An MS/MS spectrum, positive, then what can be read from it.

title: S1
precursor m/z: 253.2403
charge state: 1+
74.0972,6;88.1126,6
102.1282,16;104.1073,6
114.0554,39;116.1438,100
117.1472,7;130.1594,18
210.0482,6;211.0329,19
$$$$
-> Fragments with one fitting formula: 130.1594 C8H20N+, 116.1438 C7H18N+, 102.1282 C6H16N+, 88.1126 C5H14N+, 74.0972 C4H12N+. Formula: undetermined. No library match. RT 106 s.

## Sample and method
Organism: Homo sapiens
Acquired on: Q-Exactive
Study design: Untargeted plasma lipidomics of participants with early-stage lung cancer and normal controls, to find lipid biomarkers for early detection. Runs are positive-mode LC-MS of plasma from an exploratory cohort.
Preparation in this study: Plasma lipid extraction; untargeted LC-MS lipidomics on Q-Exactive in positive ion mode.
Clinical group: early-stage lung cancer
Method: positive mode LC-MS, Q-Exactive
Material: plasma
Study: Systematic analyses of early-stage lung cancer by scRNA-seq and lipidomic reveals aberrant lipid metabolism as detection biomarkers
